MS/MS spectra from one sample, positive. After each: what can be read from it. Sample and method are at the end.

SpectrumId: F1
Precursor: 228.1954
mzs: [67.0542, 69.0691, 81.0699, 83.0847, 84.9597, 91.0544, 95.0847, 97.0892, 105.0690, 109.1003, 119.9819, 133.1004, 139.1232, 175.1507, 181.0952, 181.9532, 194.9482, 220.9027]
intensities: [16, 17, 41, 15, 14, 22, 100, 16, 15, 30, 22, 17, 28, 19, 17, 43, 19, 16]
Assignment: Ion formula C13H26NO2+; adduct and structure open. Much of the strong signal is not assigned to this ion. RT 523 s.

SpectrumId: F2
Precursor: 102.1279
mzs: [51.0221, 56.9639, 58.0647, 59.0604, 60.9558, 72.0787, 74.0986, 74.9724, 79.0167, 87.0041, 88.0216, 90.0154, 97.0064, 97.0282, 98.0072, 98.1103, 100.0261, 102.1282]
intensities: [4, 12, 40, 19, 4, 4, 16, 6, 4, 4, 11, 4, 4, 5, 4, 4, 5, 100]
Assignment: Ion formula C6H16N+; adduct and structure open. This scan alone may not settle the call. RT 544 s.

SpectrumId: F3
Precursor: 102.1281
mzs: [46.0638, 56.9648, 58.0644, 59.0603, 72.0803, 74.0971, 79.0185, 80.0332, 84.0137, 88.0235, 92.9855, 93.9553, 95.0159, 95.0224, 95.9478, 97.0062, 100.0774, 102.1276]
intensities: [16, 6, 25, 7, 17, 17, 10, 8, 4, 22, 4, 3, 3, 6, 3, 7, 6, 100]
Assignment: Losses from the precursor: C2H4 to 74.0971. [M+H]+ of C6H15N; best candidate, uncertain: Triethylamine, CCN(CC)CC. RT 531 s.

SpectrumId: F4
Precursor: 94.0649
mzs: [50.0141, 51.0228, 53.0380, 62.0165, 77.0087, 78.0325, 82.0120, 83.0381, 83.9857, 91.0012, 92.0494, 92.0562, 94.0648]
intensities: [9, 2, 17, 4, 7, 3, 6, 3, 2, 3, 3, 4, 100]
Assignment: Ion formula C6H8N+; adduct and structure open. RT 528 s.

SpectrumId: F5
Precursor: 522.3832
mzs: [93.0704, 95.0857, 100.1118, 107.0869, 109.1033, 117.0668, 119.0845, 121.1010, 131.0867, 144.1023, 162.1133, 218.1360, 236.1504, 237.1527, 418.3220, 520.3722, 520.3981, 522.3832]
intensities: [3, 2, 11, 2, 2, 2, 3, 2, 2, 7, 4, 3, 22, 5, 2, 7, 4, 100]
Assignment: Small ions: 162.1133 C7H16NO3+, 144.1023 C7H14NO2+, 121.1010 C9H13+, 100.1118 C6H14N+, 93.0704 C7H9+. RT 542 s.

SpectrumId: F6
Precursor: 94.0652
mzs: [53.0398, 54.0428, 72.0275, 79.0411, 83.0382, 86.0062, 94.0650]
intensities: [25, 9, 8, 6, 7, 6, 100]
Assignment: Best ion formula, uncertain: C6H8N+. RT 533 s.

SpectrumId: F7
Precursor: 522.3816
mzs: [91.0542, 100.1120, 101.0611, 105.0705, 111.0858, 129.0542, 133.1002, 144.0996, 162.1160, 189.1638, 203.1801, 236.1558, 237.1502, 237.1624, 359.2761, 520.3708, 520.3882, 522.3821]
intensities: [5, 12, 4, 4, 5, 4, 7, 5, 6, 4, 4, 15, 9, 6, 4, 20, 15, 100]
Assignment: Small ions: 105.0705 C8H9+, 100.1120 C6H14N+, 91.0542 C7H7+. Often a marker: 91.0542 (benzyl or tropylium); isomers are possible. RT 541 s.

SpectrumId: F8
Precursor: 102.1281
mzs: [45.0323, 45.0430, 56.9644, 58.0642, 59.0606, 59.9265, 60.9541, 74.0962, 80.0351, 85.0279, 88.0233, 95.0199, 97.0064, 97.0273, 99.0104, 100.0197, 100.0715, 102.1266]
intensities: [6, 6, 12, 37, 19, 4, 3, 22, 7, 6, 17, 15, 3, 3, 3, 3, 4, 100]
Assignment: Losses from the precursor: C2H4 to 74.0962. Ion formula C6H16N+; adduct and structure open. This scan alone may not settle the call. RT 543 s.

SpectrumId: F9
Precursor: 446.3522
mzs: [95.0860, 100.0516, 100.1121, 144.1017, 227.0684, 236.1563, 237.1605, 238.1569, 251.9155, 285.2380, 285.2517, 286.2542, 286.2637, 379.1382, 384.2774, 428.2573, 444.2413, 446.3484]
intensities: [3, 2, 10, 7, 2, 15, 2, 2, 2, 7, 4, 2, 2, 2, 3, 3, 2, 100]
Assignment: Small ions: 100.1121 C6H14N+, 95.0860 C7H11+. RT 529 s.

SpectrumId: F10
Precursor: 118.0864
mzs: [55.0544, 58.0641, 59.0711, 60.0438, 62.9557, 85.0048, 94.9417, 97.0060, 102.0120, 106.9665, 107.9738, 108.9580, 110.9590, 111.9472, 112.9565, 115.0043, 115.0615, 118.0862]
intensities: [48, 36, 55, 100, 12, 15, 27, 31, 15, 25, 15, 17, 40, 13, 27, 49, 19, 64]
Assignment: Best ion formula, uncertain: C5H12NO2+. Much of the strong signal is not assigned to this ion. RT 538 s.

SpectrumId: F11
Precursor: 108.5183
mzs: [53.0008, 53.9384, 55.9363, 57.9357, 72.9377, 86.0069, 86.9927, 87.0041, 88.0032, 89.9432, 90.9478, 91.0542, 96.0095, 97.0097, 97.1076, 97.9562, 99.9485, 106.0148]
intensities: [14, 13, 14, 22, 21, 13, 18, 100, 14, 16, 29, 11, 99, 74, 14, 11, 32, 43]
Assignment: Unknown. RT 522 s.

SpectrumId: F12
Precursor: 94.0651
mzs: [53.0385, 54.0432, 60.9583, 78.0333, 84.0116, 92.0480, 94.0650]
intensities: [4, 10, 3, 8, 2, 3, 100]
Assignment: Ion formula C6H8N+; adduct and structure open. RT 532 s.

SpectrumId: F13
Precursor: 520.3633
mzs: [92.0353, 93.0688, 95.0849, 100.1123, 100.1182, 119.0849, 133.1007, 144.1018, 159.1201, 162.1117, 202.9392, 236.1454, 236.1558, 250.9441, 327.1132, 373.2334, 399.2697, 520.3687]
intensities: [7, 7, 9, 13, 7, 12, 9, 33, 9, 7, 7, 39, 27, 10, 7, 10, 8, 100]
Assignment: Small ions: 133.1007 C10H13+, 119.0849 C9H11+, 100.1123 C6H14N+, 95.0849 C7H11+. RT 540 s.

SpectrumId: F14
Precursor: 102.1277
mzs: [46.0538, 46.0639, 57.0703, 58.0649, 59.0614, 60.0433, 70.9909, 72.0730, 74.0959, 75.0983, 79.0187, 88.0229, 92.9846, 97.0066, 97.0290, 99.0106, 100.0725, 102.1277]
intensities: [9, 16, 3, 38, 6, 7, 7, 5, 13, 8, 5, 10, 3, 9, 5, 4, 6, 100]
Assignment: Losses from the precursor: C2H4 to 74.0959. [M+H]+ of C6H15N; best candidate, uncertain: Triethylamine, CCN(CC)CC. RT 542 s.

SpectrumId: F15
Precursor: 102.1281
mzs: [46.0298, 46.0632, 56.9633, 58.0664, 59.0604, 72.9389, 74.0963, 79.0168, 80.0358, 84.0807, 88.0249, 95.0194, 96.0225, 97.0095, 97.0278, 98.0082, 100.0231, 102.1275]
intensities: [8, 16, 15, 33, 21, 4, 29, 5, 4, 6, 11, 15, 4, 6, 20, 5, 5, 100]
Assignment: Losses from the precursor: C2H4 to 74.0963. Ion formula C6H16N+; adduct and structure open. This scan alone may not settle the call. RT 532 s.

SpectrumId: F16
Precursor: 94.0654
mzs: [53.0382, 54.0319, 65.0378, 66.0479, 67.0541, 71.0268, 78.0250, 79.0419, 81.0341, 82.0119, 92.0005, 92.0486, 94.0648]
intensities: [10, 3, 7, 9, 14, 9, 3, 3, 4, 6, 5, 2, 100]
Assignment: Losses from the precursor: HCN to 67.0541. Best ion formula, uncertain: C6H8N+. RT 527 s.

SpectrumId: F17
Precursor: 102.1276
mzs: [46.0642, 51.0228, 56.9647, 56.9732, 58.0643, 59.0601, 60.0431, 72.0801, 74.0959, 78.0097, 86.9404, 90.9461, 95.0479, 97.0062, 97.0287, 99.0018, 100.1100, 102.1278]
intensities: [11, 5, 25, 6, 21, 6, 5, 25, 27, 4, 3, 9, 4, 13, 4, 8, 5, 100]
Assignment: Losses from the precursor: C2H4 to 74.0959, C4H8 to 46.0642. [M+H]+ of C6H15N; best candidate, uncertain: Triethylamine, CCN(CC)CC. RT 530 s.

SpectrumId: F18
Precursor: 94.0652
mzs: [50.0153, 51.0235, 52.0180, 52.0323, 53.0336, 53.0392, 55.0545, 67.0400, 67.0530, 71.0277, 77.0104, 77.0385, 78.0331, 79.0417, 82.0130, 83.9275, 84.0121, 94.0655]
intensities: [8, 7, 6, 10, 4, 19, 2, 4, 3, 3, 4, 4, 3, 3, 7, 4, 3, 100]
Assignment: Losses from the precursor: NH3 to 77.0385, C3H6 to 52.0180. Ion formula C6H8N+; adduct and structure open. This scan alone may not settle the call. (p = 0.98). RT 545 s.

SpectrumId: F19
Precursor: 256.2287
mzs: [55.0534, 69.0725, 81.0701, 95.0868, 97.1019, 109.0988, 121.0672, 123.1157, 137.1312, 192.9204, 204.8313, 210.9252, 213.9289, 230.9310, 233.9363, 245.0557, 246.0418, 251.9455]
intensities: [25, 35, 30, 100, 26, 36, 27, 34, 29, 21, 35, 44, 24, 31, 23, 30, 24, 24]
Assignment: Small ions: 97.1019 C7H13+, 81.0701 C6H9+, 55.0534 C4H7+. RT 539 s.

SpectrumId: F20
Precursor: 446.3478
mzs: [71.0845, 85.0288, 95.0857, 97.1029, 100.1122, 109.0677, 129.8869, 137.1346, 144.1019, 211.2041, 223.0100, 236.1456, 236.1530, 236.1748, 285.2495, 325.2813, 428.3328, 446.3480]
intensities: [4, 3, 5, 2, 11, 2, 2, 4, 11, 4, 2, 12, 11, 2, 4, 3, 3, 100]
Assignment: Best ion formula, uncertain: C24H48NO6+. RT 530 s.

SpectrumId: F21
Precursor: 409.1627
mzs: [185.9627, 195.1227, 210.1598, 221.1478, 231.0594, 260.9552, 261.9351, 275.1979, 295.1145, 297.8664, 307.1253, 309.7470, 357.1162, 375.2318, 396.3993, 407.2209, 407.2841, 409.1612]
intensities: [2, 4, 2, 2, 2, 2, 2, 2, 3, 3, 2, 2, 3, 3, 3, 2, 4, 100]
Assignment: Best ion formula, uncertain: C22H26NaO6+. This scan alone may not settle the call. RT 520 s.

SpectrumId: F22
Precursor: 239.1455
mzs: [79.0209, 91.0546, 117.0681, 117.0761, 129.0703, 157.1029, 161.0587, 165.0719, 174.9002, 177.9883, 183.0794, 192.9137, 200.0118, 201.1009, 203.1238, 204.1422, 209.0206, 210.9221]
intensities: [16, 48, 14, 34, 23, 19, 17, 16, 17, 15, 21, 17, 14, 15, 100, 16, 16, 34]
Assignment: Losses from the precursor: 2 H2O to 203.1238. Small ions: 91.0546 C7H7+. Often a marker: 91.0546 (benzyl or tropylium); isomers are possible. RT 522 s.

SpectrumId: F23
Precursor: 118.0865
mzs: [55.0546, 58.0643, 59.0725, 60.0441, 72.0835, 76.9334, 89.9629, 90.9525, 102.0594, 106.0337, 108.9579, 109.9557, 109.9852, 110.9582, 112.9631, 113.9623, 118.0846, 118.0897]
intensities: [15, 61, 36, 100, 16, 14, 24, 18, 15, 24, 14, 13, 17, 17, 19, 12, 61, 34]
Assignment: Best ion formula, uncertain: C5H12NO2+. (p = 0.81). RT 536 s.

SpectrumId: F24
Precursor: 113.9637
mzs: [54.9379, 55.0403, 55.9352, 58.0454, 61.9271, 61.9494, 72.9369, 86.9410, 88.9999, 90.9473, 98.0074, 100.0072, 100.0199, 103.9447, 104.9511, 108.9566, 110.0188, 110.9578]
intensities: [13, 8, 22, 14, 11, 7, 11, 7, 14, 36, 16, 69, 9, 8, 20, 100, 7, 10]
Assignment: Reads as inorganic or metal-containing ion. (p = 0.65). RT 534 s.

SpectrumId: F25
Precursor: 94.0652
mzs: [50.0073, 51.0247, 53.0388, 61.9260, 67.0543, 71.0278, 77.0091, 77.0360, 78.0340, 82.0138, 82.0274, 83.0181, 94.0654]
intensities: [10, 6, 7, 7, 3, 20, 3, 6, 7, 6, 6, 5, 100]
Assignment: Losses from the precursor: HCN to 67.0543. Best ion formula, uncertain: C6H8N+. RT 531 s.

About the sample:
Source: Dictyotales
MS platform: UHPLC-ESI-MS qTof
Preparation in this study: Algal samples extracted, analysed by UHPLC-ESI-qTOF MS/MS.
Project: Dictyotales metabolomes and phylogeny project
